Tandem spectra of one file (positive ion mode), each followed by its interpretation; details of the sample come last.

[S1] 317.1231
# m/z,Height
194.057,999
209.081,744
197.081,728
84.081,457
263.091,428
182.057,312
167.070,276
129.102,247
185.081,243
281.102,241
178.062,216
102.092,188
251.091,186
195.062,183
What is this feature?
Precursor loses 2 H2O to 281.102, 3 H2O to 263.091, C5H8O4 to 185.081. By mass alone: 129.102 C6H13N2O+, 102.092 C5H12NO+, 84.081 C5H10N+. Formula: undetermined. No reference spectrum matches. RT 112 s.

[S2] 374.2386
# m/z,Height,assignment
87.045,999,C4H7O2+
131.070,284,C6H11O3+
89.060,229,C4H9O2+
86.097,225,
129.102,186,
219.126,130,
133.086,127,C6H13O3+
176.094,97,
84.081,88,
113.060,86,C6H9O2+
307.176,84,C14H27O7+ (loss of CH9NO2)
171.149,82,
175.097,81,C8H15O4+
158.083,67,
What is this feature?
Ion formula C15H36NO9+; adduct and structure open. This scan alone may not settle the call. Estimated probability 0.92. RT 118 s.

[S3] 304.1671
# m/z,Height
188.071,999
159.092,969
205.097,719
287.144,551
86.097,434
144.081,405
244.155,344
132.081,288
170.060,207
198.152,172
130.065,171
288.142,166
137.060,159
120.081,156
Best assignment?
By mass alone: 159.092 C10H11N2+, 144.081 C10H10N+, 132.081 C9H10N+, 130.065 C9H8N+, 120.081 C8H10N+, 86.097 C5H12N+. Formula: undetermined. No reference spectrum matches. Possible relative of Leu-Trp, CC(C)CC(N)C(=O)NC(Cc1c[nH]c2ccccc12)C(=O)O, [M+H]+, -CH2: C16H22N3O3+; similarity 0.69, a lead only. RT 121 s.

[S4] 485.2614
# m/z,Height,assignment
243.134,999,C11H19N2O4+
197.128,732,C10H17N2O2+
132.102,584,C6H14NO2+
86.097,460,C5H12N+
84.045,241,C4H6NO+
244.137,140,
209.080,107,C11H13O4+
198.132,90,
225.123,89,C11H17N2O3+
127.039,70,C6H7O3+
129.066,61,C5H9N2O2+
181.086,55,C10H13O3+
85.029,53,C4H5O2+
289.107,52,
What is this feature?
Best ion formula, uncertain: C22H37N4O8+. Estimated probability 0.90. RT 121 s.

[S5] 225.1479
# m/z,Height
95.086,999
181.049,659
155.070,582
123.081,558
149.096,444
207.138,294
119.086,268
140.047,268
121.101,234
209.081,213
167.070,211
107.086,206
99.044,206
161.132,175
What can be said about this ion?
Precursor loses H2O to 207.138, CH2O2 + H2O to 161.132. By mass alone: 161.132 C12H17+, 123.081 C8H11O+, 121.101 C9H13+, 119.086 C9H11+, 107.086 C8H11+, 99.044 C5H7O2+, 95.086 C7H11+. Formula: undetermined. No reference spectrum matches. RT 122 s.

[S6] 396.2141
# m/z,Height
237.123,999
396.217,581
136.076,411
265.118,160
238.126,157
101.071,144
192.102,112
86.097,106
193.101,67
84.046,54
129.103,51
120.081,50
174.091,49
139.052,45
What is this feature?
By mass alone: 136.076 C8H10NO+, 129.103 C6H13N2O+, 120.081 C8H10N+, 101.071 C4H9N2O+, 86.097 C5H12N+. Formula: undetermined. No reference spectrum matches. RT 124 s.

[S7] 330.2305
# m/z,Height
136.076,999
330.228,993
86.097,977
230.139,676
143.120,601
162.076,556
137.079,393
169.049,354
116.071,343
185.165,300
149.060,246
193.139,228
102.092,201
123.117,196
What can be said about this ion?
By mass alone: 123.117 C9H15+, 116.071 C5H10NO2+, 102.092 C5H12NO+, 86.097 C5H12N+. Formula: undetermined. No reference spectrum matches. RT 124 s.

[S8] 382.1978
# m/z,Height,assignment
223.108,999,C11H15N2O3+
136.076,457,C8H10NO+
139.050,233,C6H7N2O2+
86.097,187,C5H12N+
178.086,167,C10H12NO2+
224.111,137,
251.107,135,C17H15O2+
87.056,109,C3H7N2O+
363.191,93,
345.181,77,
120.081,76,C8H10N+
121.041,73,
365.194,72,
364.194,69,
Which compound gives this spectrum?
[M+H]+ of C18H27N3O6; a weak lead is Ser-Tyr-Ile, CCC(C)C(NC(=O)C(Cc1ccc(O)cc1)NC(=O)C(N)CO)C(=O)O or something close to it. Estimated probability 0.51. RT 124 s.
Possible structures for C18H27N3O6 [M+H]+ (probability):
- Ser-Tyr-Ile, CCC(C)C(NC(=O)C(Cc1ccc(O)cc1)NC(=O)C(N)CO)C(=O)O (17%)
- Ser-Tyr-Leu, CC(C)CC(NC(=O)C(Cc1ccc(O)cc1)NC(=O)C(N)CO)C(=O)O (13%)
- other (70%)

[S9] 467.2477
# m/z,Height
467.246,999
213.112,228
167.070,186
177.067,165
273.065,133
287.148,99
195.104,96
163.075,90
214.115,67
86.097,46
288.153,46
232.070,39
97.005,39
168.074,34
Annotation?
By mass alone: 86.097 C5H12N+. Formula: undetermined. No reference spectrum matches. RT 124 s.

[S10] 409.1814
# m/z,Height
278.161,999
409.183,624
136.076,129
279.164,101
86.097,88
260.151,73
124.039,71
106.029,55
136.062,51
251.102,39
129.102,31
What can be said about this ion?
By mass alone: 136.076 C8H10NO+, 124.039 C6H6NO2+, 86.097 C5H12N+. Formula: undetermined. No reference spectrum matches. RT 126 s.

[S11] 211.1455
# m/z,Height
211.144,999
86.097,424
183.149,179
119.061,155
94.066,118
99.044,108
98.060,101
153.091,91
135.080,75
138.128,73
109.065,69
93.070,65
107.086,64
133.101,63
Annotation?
By mass alone: 138.128 C9H16N+, 135.080 C9H11O+, 133.101 C10H13+, 109.065 C7H9O+, 107.086 C8H11+, 99.044 C5H7O2+, 98.060 C5H8NO+, 94.066 C6H8N+, 93.070 C7H9+, 86.097 C5H12N+. Formula: undetermined. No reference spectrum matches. RT 127 s.

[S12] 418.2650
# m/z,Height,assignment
89.060,999,C4H9O2+
133.086,479,C6H13O3+
87.045,311,C4H7O2+
90.064,286,
134.089,197,
115.039,161,C5H7O3+
135.092,151,
133.050,150,C5H9O4+
91.066,144,
86.097,109,
97.029,108,C5H5O2+
85.029,71,C4H5O2+
177.113,66,C8H17O4+
131.070,62,C6H11O3+
Annotation?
Ion C17H40NO10+, likely [M+NH4]+ of C17H36O10; structure open. Estimated probability 0.83. RT 128 s.
Possible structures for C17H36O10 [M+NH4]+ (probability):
- OCCOCCOCCOCCOCCOCC(O)COCCOCCO (in silico) (5%)
- OCCOCCOCCOCCOCCOCCOCCOCCOCO (in silico) (4%)
- COC(O)COCCOCCOCCOCCOCCOCCOCCO (3%)
- other (88%)

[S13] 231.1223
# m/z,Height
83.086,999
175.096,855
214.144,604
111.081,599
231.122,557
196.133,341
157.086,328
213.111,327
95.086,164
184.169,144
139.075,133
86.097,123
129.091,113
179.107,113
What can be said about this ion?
Precursor loses H2O to 213.111. By mass alone: 129.091 C7H13O2+, 111.081 C7H11O+, 95.086 C7H11+, 86.097 C5H12N+, 83.086 C6H11+. Formula: undetermined. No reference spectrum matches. RT 130 s.

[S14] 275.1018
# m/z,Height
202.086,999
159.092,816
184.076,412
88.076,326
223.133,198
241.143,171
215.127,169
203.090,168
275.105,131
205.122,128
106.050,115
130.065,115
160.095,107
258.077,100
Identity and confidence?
Ranked ion formulas (unconfirmed): C14H15N2O4+ (score 0.70, explains 62%). Top candidate: [M+H]+ of C14H14N2O4. If C14H15N2O4+: main product ions: 258.077 C14H12NO4+, 202.086 C12H12NO2+, 184.076 C12H10NO+, 159.092 C10H11N2+, 130.065 C9H8N+, 106.050 C3H8NO3+, 88.076 C4H10NO+. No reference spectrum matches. RT 130 s.

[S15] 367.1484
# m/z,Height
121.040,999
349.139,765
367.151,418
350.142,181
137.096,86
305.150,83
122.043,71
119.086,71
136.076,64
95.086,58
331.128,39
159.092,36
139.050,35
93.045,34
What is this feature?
Precursor loses H2O to 349.139. Ranked ion formulas (unconfirmed): C17H23N2O7+ (score 0.65, explains 85%). Top candidate: [M+H]+ of C17H22N2O7. If C17H23N2O7+: fragments: 349.139 C17H21N2O6+, 305.150 C16H21N2O4+, 137.096 C9H13O+, 136.076 C8H10NO+, 121.040 C6H5N2O+, 119.086 C9H11+, 95.086 C7H11+. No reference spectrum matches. RT 133 s.

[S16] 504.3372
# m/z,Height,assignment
89.060,999,C4H9O2+
133.086,887,C6H13O3+
177.112,305,C8H17O4+
459.280,276,C20H43O11+ (loss of C2H7N)
504.337,141,C22H50NO11+ precursor
460.283,77,
134.089,68,
87.045,66,C4H7O2+
221.138,60,C10H21O5+
90.063,53,
131.070,37,
415.253,32,
178.115,31,
What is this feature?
Tentatively CCOCCOCCOCCOCCOCCOCCOCCOCCOCCOCCO (C22H46O11, [M+NH4]+). Estimated probability 0.64. RT 135 s.
Possible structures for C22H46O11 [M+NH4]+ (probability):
- CCOCCOCCOCCOCCOCCOCCOCCOCCOCCOCCO (64%)
- OCCOCCOCCOCCOCCCCOCCOCCOCCOCCOCCO (3%)
- other (33%)

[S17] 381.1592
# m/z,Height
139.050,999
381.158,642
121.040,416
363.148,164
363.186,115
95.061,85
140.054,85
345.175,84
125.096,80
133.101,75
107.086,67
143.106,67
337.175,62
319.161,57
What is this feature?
Precursor loses H2O to 363.148. By mass alone: 139.050 C6H7N2O2+, 133.101 C10H13+, 125.096 C8H13O+, 107.086 C8H11+, 95.061 C5H7N2+. Ranked ion formulas (unconfirmed): C17H25N4O4S+ (score 0.24, explains 83%). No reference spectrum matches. RT 144 s.

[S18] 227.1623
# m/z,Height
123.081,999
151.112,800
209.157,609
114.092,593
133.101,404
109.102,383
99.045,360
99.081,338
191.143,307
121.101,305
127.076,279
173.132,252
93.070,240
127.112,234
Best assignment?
By mass alone: 151.112 C10H15O+. Formula: undetermined. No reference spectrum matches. RT 145 s.

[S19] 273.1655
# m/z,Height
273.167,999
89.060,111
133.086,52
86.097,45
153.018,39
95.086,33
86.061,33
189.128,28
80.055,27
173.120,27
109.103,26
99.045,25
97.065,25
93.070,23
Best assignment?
By mass alone: 133.086 C6H13O3+, 99.045 C5H7O2+, 97.065 C6H9O+, 95.086 C7H11+, 93.070 C7H9+, 89.060 C4H9O2+, 86.097 C5H12N+, 86.061 C4H8NO+. Formula: undetermined. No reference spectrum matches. RT 150 s.

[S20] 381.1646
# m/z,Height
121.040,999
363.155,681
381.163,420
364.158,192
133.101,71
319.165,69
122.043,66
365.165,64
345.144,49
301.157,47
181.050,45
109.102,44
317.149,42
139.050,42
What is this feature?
Precursor loses H2O to 363.155. Ranked ion formulas (unconfirmed): C18H25N2O7+ (score 0.81, explains 80%). Top candidate: [M+H]+ of C18H24N2O7. If C18H25N2O7+: main product ions: 363.155 C18H23N2O6+, 345.144 C18H21N2O5+, 319.165 C17H23N2O4+, 317.149 C17H21N2O4+, 181.050 C9H9O4+, 139.050 C6H7N2O2+, 133.101 C10H13+, 121.040 C6H5N2O+, 109.102 C8H13+. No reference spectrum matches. RT 151 s.

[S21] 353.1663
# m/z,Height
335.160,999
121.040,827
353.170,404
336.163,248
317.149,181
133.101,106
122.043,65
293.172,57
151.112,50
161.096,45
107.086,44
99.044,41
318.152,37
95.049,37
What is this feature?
By mass alone: 133.101 C10H13+. Ranked ion formulas (unconfirmed): C15H26N2NaO6+ (score 0.16, explains 82%). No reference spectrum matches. RT 164 s.

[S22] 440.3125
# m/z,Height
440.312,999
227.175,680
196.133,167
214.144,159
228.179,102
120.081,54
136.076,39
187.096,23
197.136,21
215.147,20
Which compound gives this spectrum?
By mass alone: 120.081 C8H10N+. Ranked ion formulas (unconfirmed): C23H42N3O5+ (score 0.15, explains 82%). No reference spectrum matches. RT 170 s.

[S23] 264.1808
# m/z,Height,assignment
229.143,999,C12H21O4+ (loss of H2O + NH3)
109.101,713,C8H13+
173.117,523,C9H17O3+ (loss of C3H9NO2)
155.107,222,C9H15O2+
230.147,163,
119.086,85,C9H11+
110.105,76,
137.096,75,C9H13O+
173.060,74,
174.120,67,
205.086,64,
95.086,63,C7H11+
111.081,52,C7H11O+
81.070,50,C6H9+
Best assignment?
Tentatively the lipid MG 9:1;O (C12H22O5, [M+NH4]+). Estimated probability 0.55. RT 170 s.

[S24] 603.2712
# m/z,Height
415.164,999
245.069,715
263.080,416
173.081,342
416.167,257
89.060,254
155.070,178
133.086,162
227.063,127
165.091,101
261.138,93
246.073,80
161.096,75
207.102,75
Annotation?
By mass alone: 133.086 C6H13O3+, 89.060 C4H9O2+. Formula: undetermined. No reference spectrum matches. RT 171 s.

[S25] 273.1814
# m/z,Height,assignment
237.160,999,C13H21N2O2+ (loss of 2 H2O)
168.138,431,C10H18NO+
255.170,378,C13H23N2O3+ (loss of H2O)
107.049,354,C7H7O+
238.163,178,
233.078,135,
194.154,125,C12H20NO+ (loss of CH5NO3)
186.149,78,C10H20NO2+ (loss of C3H5NO2)
256.174,68,
273.183,68,C13H25N2O4+ precursor
169.142,62,
212.165,59,C12H22NO2+ (loss of CH3NO2)
169.049,57,
133.101,48,C10H13+
Best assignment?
Best ion formula, uncertain: C13H25N2O4+. Estimated probability 0.62. RT 178 s.

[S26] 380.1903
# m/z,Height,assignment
173.081,999,C8H13O4+ (piece *CCOC(=O)CCCCC(=O)O)
217.107,345,C10H17O5+ (piece *CCOCCOC(=O)CCCCC(=O)O)
345.154,247,C16H25O8+ (loss of H2O + NH3)
155.070,222,C8H11O3+
174.084,104,
111.044,85,C6H7O2+
346.157,63,
218.110,47,
Which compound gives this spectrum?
Likely O=C(O)CCCCC(=O)OCCOCCOC(=O)CCCCC(=O)O (C16H26O9, [M+NH4]+). Estimated probability 0.78. RT 178 s.
Possible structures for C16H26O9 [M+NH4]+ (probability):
- O=C(O)CCCCC(=O)OCCOCCOC(=O)CCCCC(=O)O (78%)
- other (22%)

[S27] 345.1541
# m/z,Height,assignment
155.070,999,C8H11O3+
173.081,751,C8H13O4+
345.153,470,C16H25O8+ precursor
273.167,363,
217.107,319,C10H17O5+
111.044,252,C6H7O2+
127.075,197,C7H11O2+
137.060,175,C8H9O2+
99.044,169,C5H7O2+
83.050,153,C5H7O+
293.211,142,
275.200,123,
101.060,111,C5H9O2+
156.074,109,
Identity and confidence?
Best ion formula, uncertain: C16H25O8+. Estimated probability 0.82. RT 180 s.

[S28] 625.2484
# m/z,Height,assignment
181.049,999,C9H9O4+
265.143,143,C15H21O4+
182.053,102,
137.060,80,C8H9O2+
199.063,63,
151.039,53,C8H7O3+
155.070,41,C8H11O3+
163.078,39,
184.073,39,
325.091,37,
181.027,36,
101.060,34,
343.102,34,
85.029,31,
Identity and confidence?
[M+H]+ of C30H40O14; a weak lead is COc1cc(C(=O)OCC2OC(OC3CC4(C)COC(C)(C3)C4(O)C=CC(C)=CC(=O)O)C(O)C(O)C2O)cc(OC)c1O or something close to it. Class: Tannins. Estimated probability 0.62. RT 181 s.
Possible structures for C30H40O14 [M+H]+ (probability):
- COc1cc(C(=O)OCC2OC(OC3CC4(C)COC(C)(C3)C4(O)C=CC(C)=CC(=O)O)C(O)C(O)C2O)cc(OC)c1O (62%)
- other (38%)

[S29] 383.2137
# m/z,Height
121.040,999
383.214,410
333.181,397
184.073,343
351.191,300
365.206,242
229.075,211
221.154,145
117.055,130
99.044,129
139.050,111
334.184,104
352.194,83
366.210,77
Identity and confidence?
By mass alone: 139.050 C6H7N2O2+, 117.055 C5H9O3+, 99.044 C5H7O2+. Formula: undetermined. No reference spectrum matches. RT 182 s.

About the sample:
Source: Homo sapiens
Mass spectrometer: Q Exactive
Preparation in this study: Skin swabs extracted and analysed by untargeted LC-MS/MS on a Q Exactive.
Sample: material: skin swab
Study: MS Person Group 2
MassIVE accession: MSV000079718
